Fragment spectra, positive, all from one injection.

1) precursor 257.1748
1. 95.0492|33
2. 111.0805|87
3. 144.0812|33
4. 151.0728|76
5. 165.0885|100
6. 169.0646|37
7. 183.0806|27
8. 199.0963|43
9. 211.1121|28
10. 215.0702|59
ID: The ion is C14H25O4+. A better scan would help confirm this. Much of the strong signal is not assigned to this ion. RT = 153 s

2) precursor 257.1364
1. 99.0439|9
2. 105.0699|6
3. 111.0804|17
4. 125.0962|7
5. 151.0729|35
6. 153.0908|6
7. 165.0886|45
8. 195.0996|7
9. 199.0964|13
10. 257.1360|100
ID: Best ion formula, uncertain: C11H22NaO5+. This ion alone may not settle the call. (p = 0.88). RT = 160 s.
Assigned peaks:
99.0439 = C5H7O2+
105.0699 = C8H9+
111.0804 = C7H11O+
151.0729 = C7H12NaO2+
153.0908 = C9H13O2+
165.0886 = C8H14NaO2+
195.0996 = C9H16NaO3+
257.1360 = C11H22NaO5+ (precursor)

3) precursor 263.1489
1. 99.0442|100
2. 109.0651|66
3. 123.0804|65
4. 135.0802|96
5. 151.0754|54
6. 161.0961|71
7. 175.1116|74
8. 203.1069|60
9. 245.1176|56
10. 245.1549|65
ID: Ion C12H23O6+, likely [M+H]+ of C12H22O6; structure open. A better scan would help confirm this. (p = 0.73). RT = 182 s.
Assigned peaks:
99.0442 = C5H7O2+
109.0651 = C7H9O+
123.0804 = C8H11O+
135.0802 = C9H11O+
151.0754 = C9H11O2+
161.0961 = C11H13O+

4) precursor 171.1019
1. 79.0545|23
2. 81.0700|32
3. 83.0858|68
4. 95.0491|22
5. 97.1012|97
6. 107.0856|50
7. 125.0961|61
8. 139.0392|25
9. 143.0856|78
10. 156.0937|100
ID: Ion C9H15O3+, likely [M+H]+ of C9H14O3; structure open. (p = 0.76). RT = 188 s.
Assigned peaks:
79.0545 = C6H7+
81.0700 = C6H9+
83.0858 = C6H11+
95.0491 = C6H7O+
97.1012 = C7H13+
107.0856 = C8H11+

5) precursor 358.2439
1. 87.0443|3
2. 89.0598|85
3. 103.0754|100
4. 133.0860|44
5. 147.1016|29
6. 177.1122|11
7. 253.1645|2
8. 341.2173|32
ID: [M+NH4]+ of C15H32O8, probably COCCOCCOCCOCCOCCOCCOCCO. Likely class: Organooxygen compounds. (p = 0.76). RT = 156 s.
Assigned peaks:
89.0598 = C4H9O2+
103.0754 = C5H11O2+ (*CCOCCOC)
133.0860 = C6H13O3+
147.1016 = C7H15O3+ (*CCOCCOCCOC)
177.1122 = C8H17O4+
341.2173 = C15H33O8+
Possible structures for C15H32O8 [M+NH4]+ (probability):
COCCOCCOCCOCCOCCOCCOCCO (0.76)
none of these (0.24)

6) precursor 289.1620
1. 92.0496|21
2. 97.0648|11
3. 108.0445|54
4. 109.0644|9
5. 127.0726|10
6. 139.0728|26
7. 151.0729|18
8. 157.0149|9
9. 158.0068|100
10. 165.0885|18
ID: Fragments with one fitting formula: 108.0445 C6H6NO+, 97.0648 C6H9O+, 92.0496 C6H6N+. No confident formula. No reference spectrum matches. RT = 166 s

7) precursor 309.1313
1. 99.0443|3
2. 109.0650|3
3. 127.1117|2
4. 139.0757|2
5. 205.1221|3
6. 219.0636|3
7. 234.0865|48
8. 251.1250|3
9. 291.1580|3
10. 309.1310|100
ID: Tentatively COc1cc(CCCO)cc(OC)c1OC(CO)CO (C14H22O6, [M+Na]+). Likely class: Benzene and substituted derivatives. (p = 0.52). RT = 158 s.
Assigned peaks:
99.0443 = C5H7O2+
109.0650 = C7H9O+
127.1117 = C8H15O+
139.0757 = C8H11O2+
205.1221 = C13H17O2+
219.0636 = C10H12NaO4+
234.0865 = C11H15NaO4+•
251.1250 = C12H20NaO4+
309.1310 = C14H22NaO6+ (precursor)
Possible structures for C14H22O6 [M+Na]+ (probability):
COc1cc(CCCO)cc(OC)c1OC(CO)CO (0.52)
none of these (0.48)

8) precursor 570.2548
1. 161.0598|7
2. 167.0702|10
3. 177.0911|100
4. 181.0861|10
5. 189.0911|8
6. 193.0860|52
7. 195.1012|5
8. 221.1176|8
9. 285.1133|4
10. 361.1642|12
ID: Tentatively COc1cc(C2Oc3c(OC)cc(CCCO)cc3C2COC2OC(CO)C(O)C(O)C2O)cc(OC)c1O or a related isomer (C27H36O12, [M+NH4]+). Likely class: 2-arylbenzofuran flavonoids. (p = 0.52). RT = 184 s.
Assigned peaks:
161.0598 = C10H9O2+
167.0702 = C9H11O3+
177.0911 = C11H13O2+
181.0861 = C10H13O3+
189.0911 = C12H13O2+
193.0860 = C11H13O3+
195.1012 = C11H15O3+
221.1176 = C13H17O3+
361.1642 = C20H25O6+
Possible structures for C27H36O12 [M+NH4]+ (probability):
COc1cc(C2Oc3c(OC)cc(CCCO)cc3C2COC2OC(CO)C(O)C(O)C2O)cc(OC)c1O (0.25)
none of these (0.75)

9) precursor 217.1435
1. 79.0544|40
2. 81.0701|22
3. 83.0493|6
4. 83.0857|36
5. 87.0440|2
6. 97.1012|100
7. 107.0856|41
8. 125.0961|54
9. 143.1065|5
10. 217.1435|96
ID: Tentatively the lipid MG 8:0;O (C11H22O5, [M+H-H2O]+). (p = 0.70). RT = 159 s.
Assigned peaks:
79.0544 = C6H7+
81.0701 = C6H9+
83.0493 = C5H7O+
83.0857 = C6H11+
97.1012 = C7H13+
107.0856 = C8H11+
143.1065 = C8H15O2+
217.1435 = C11H21O4+ (precursor)

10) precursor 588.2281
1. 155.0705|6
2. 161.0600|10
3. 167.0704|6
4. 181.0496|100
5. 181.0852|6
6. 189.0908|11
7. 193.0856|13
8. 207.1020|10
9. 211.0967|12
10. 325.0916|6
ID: Best ion formula, uncertain: C26H38NO14+. A better scan would help confirm this. (p = 0.72). RT = 161 s.
Assigned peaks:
155.0705 = C8H11O3+
161.0600 = C10H9O2+
167.0704 = C9H11O3+
181.0496 = C9H9O4+
181.0852 = C10H13O3+
189.0908 = C12H13O2+
193.0856 = C11H13O3+
207.1020 = C12H15O3+
211.0967 = C11H15O4+
325.0916 = C15H17O8+

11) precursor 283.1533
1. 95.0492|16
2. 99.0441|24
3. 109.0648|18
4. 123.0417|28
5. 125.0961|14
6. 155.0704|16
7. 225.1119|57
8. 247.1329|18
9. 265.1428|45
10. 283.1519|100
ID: Precursor loses H2O to 265.1428, 2 H2O to 247.1329. Fragments with one fitting formula: 155.0704 C8H11O3+, 109.0648 C7H9O+, 99.0441 C5H7O2+, 95.0492 C6H7O+. No confident formula. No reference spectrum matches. RT = 169 s

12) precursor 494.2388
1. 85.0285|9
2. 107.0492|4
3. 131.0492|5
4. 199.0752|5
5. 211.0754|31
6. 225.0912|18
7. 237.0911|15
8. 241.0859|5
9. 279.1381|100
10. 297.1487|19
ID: Ion C25H36NO9+, likely [M+NH4]+ of C25H32O9; structure open. Much of the strong signal is not assigned to this ion. RT = 164 s

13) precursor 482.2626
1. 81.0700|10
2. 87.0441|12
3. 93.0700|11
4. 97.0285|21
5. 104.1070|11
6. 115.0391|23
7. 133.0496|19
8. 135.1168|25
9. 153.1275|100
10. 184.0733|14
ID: Best ion formula, uncertain: C21H40NO11+. A better scan would help confirm this. (p = 0.62). RT = 175 s.
Assigned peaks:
81.0700 = C6H9+
87.0441 = C4H7O2+
93.0700 = C7H9+
97.0285 = C5H5O2+
115.0391 = C5H7O3+
133.0496 = C5H9O4+
135.1168 = C10H15+
153.1275 = C10H17O+
184.0733 = C9H12O4+•

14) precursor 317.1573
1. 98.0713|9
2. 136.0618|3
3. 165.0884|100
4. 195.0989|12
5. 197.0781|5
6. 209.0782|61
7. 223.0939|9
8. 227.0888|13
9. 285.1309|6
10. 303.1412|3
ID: Best ion formula, uncertain: C13H26NaO7+. This ion alone may not settle the call. (p = 0.64). RT = 163 s.
Assigned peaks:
165.0884 = C8H14NaO2+
195.0989 = C9H16NaO3+
197.0781 = C8H14NaO4+
227.0888 = C9H16NaO5+
285.1309 = C12H22NaO6+

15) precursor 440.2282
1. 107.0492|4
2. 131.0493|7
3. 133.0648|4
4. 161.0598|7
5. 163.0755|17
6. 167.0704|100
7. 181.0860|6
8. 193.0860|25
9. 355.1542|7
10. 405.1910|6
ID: Tentatively 5,5'-Dimethoxysecoisolariciresinol, COc1cc(CC(CO)C(CO)Cc2cc(OC)c(O)c(OC)c2)cc(OC)c1O (C22H30O8, [M+NH4]+). Likely class: Dibenzylbutane lignans. (p = 0.54). RT = 187 s.
Assigned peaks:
107.0492 = C7H7O+
131.0493 = C9H7O+
133.0648 = C9H9O+
161.0598 = C10H9O2+
163.0755 = C10H11O2+
167.0704 = C9H11O3+
181.0860 = C10H13O3+
193.0860 = C11H13O3+
355.1542 = C21H23O5+
405.1910 = C22H29O7+
Possible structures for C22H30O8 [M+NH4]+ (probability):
5,5'-Dimethoxysecoisolariciresinol, COc1cc(CC(CO)C(CO)Cc2cc(OC)c(O)c(OC)c2)cc(OC)c1O (0.54)
none of these (0.46)

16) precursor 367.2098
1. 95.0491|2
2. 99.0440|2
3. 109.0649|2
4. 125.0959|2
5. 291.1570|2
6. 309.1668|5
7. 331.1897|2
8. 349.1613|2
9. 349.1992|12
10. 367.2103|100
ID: Ion C18H32NaO6+, likely [M+Na]+ of C18H32O6; structure open. (p = 0.89). RT = 176 s.
Assigned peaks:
95.0491 = C6H7O+
99.0440 = C5H7O2+
109.0649 = C7H9O+
291.1570 = C15H24NaO4+
309.1668 = C15H26NaO5+
349.1992 = C18H30NaO5+
367.2103 = C18H32NaO6+ (precursor)

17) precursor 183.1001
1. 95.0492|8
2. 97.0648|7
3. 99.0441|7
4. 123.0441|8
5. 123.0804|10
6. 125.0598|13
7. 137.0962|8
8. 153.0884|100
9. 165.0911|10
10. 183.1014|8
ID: Precursor loses CH2O to 153.0884. Fragments with one fitting formula: 137.0962 C9H13O+, 125.0598 C7H9O2+, 123.0804 C8H11O+, 123.0441 C7H7O2+, 99.0441 C5H7O2+, 97.0648 C6H9O+, 95.0492 C6H7O+. No confident formula. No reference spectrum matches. RT = 180 s

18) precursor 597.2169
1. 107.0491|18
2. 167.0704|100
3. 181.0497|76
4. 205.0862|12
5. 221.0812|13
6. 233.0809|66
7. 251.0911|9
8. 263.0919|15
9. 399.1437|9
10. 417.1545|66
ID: Tentatively COc1cc(C(=O)C2COC(c3cc(OC)c(OC4OC(CO)C(O)C(O)C4O)c(OC)c3)C2CO)cc(OC)c1O or a related isomer (C28H36O14, [M+H]+). Likely class: Lignan glycosides. (p = 0.51). RT = 179 s.
Assigned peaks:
107.0491 = C7H7O+
167.0704 = C9H11O3+
181.0497 = C9H9O4+
205.0862 = C12H13O3+
221.0812 = C12H13O4+
233.0809 = C13H13O4+
251.0911 = C13H15O5+
263.0919 = C14H15O5+
399.1437 = C22H23O7+
417.1545 = C22H25O8+

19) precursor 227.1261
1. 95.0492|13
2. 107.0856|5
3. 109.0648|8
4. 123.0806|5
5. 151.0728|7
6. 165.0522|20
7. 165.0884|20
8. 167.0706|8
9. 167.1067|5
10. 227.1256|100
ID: Best ion formula, uncertain: C10H20NaO4+. This spectrum alone may not be enough to confirm it. (p = 0.77). RT = 163 s.
Assigned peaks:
95.0492 = C6H7O+
107.0856 = C8H11+
109.0648 = C7H9O+
123.0806 = C8H11O+
151.0728 = C7H12NaO2+
165.0884 = C8H14NaO2+
167.1067 = C10H15O2+
227.1256 = C10H20NaO4+ (precursor)

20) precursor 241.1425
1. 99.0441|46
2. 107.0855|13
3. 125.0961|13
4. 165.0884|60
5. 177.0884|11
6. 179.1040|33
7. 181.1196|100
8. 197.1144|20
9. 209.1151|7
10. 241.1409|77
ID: Fragments with one fitting formula: 107.0855 C8H11+, 99.0441 C5H7O2+. No confident formula. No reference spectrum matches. RT = 167 s

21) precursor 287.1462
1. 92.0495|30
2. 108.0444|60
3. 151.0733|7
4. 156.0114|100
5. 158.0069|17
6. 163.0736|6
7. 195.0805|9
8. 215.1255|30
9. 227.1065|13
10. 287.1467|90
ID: Best ion formula, uncertain: C12H24NaO6+. A better scan would help confirm this. Much of the strong signal is not assigned to this ion. RT = 170 s

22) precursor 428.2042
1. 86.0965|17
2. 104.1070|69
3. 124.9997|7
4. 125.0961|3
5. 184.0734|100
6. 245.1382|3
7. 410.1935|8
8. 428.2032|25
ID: Probably LPC 9:1;O2, C17H34NO9P, as [M+H]+. (p = 0.78). RT = 156 s.
Assigned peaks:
86.0965 = C5H12N+
104.1070 = C5H14NO+
124.9997 = C2H6O4P+
184.0734 = C5H15NO4P+
410.1935 = C17H33NO8P+
428.2032 = C17H35NO9P+ (precursor)

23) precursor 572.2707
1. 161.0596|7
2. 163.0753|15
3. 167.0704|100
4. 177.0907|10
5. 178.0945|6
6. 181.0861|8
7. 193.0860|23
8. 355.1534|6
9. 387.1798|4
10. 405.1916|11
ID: Tentatively Ssioriside, COc1cc(CC(CO)C(COC2OCC(O)C(O)C2O)Cc2cc(OC)c(O)c(OC)c2)cc(OC)c1O or a related isomer (C27H38O12, [M+NH4]+). Likely class: Lignan glycosides. (p = 0.68). RT = 183 s.
Assigned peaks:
161.0596 = C10H9O2+
163.0753 = C10H11O2+
167.0704 = C9H11O3+
177.0907 = C11H13O2+
181.0861 = C10H13O3+
193.0860 = C11H13O3+
405.1916 = C22H29O7+
Possible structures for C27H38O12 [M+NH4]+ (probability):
Ssioriside, COc1cc(CC(CO)C(COC2OCC(O)C(O)C2O)Cc2cc(OC)c(O)c(OC)c2)cc(OC)c1O (0.68)
none of these (0.32)

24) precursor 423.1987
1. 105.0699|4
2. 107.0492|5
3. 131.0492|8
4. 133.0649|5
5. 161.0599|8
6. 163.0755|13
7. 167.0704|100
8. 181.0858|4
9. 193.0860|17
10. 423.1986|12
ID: Best ion formula, uncertain: C20H32NaO8+. A better scan would help confirm this. (p = 0.73). RT = 186 s.
Assigned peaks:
107.0492 = C7H7O+
131.0492 = C9H7O+
133.0649 = C9H9O+
161.0599 = C10H9O2+
163.0755 = C10H11O2+
167.0704 = C9H11O3+
181.0858 = C10H13O3+
193.0860 = C11H13O3+
423.1986 = C20H32NaO8+ (precursor)

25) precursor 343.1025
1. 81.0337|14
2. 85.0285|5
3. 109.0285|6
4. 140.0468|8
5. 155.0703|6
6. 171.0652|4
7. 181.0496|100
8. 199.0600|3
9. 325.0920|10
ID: Tentatively COc1cc(C(=O)OCC2OC(O)C(O)C(O)C2O)cc(OC)c1O or a related isomer (C15H20O10, [M+H-H2O]+). Likely class: Tannins. (p = 0.59). RT = 172 s.
Assigned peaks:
81.0337 = C5H5O+
85.0285 = C4H5O2+
109.0285 = C6H5O2+
155.0703 = C8H11O3+
181.0496 = C9H9O4+
325.0920 = C15H17O8+
Possible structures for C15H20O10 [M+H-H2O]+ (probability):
COc1cc(C(=O)OCC2OC(O)C(O)C(O)C2O)cc(OC)c1O (0.59)
Benzoic acid + 1O, 2MeO, O-Hex, COc1cc(C(=O)OC2OC(CO)C(O)C(O)C2O)cc(OC)c1O (0.05)
none of these (0.36)

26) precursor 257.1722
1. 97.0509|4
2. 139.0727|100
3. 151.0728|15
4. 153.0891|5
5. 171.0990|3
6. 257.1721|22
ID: No confident formula. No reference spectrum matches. RT = 167 s

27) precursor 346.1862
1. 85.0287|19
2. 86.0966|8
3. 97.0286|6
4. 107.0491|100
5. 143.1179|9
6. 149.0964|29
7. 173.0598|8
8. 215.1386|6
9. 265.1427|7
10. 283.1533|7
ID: Tentatively Rhododendrin, CC(CCc1ccc(O)cc1)OC1OC(CO)C(O)C(O)C1O or a related isomer (C16H24O7, [M+NH4]+). (p = 0.58). RT = 152 s.
Assigned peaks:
85.0287 = C4H5O2+
97.0286 = C5H5O2+
107.0491 = C7H7O+
149.0964 = C10H13O+
173.0598 = C11H9O2+
265.1427 = C15H21O4+
283.1533 = C15H23O5+
Possible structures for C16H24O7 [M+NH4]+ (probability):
Rhododendrin, CC(CCc1ccc(O)cc1)OC1OC(CO)C(O)C(O)C1O (0.58)
CC(O)CCc1ccc(OC2OC(CO)C(O)C(O)C2O)cc1 (0.12)
none of these (0.30)

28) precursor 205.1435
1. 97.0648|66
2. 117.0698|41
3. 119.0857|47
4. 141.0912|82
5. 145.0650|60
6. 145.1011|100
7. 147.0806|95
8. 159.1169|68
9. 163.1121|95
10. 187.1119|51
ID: Ion C10H21O4+, likely [M+H]+ of C10H20O4; structure open. RT = 163 s

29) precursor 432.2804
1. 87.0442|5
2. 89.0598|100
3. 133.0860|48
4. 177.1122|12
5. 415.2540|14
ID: [M+NH4]+ of C18H38O10, probably Nonaethylene glycol, OCCOCCOCCOCCOCCOCCOCCOCCOCCO. Likely class: Organooxygen compounds. (p = 0.88). RT = 154 s.
Assigned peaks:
87.0442 = C4H7O2+
89.0598 = C4H9O2+ (*CCOCCO)
133.0860 = C6H13O3+ (*CCOCCOCCO)
177.1122 = C8H17O4+ (*CCOCCOCCOCCO)
415.2540 = C18H39O10+
Possible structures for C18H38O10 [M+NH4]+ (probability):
Nonaethylene glycol, OCCOCCOCCOCCOCCOCCOCCOCCOCCO (0.88)
none of these (0.12)

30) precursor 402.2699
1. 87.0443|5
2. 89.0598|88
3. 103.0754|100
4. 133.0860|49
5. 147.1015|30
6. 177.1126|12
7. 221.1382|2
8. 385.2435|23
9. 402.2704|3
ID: [M+NH4]+ of C17H36O9, probably COCCOCCOCCOCCOCCOCCOCCOCCO. Likely class: Organooxygen compounds. (p = 0.77). RT = 164 s.
Assigned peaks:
87.0443 = C4H7O2+
89.0598 = C4H9O2+
103.0754 = C5H11O2+ (*CCOCCOC)
133.0860 = C6H13O3+
147.1015 = C7H15O3+ (*CCOCCOCCOC)
177.1126 = C8H17O4+
385.2435 = C17H37O9+
402.2704 = C17H40NO9+ (precursor)
Possible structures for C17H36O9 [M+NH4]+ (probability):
COCCOCCOCCOCCOCCOCCOCCOCCO (0.77)
none of these (0.23)

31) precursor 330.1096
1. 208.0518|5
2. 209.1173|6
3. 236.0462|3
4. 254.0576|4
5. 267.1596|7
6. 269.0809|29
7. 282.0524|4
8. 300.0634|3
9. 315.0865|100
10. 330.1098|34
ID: Likely metal adduct ion. (p = 0.59). RT = 185 s

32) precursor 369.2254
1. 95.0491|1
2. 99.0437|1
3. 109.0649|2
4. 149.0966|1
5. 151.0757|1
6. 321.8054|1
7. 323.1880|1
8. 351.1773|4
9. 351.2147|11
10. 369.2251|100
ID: Ion C18H34NaO6+, likely [M+Na]+ of C18H34O6; structure open. A better scan would help confirm this. (p = 0.92). RT = 169 s.
Assigned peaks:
95.0491 = C6H7O+
99.0437 = C5H7O2+
109.0649 = C7H9O+
149.0966 = C10H13O+
151.0757 = C9H11O2+
351.2147 = C18H32NaO5+
369.2251 = C18H34NaO6+ (precursor)
Possible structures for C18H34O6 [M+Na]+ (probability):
Phloionic acid, O=C(O)CCCCCCCC(O)C(O)CCCCCCCC(=O)O (0.12)
13-(2,3-dihydroxycyclopentyl)-6,7-dihydroxytridecanoic acid, O=C(O)CCCCC(O)C(O)CCCCCCC1CCC(O)C1O (0.03)
none of these (0.85)

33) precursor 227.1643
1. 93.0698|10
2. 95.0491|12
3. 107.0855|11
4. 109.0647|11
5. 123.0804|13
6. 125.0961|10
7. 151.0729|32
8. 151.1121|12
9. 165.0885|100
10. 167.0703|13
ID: The ion is C13H23O3+. Much of the strong signal is not assigned to this ion. RT = 165 s

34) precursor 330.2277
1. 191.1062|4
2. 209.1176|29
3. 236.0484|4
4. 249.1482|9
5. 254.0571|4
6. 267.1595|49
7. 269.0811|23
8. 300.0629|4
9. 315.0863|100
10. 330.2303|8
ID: The ion is C17H32NO5+. A better scan would help confirm this. Much of the strong signal is not assigned to this ion. RT = 186 s

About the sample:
Study organism: Homo sapiens
Mass spectrometer: Q Exactive
Setting: house
Material: surface swab
Extract: ethanol
Title: Homechem LCMS data
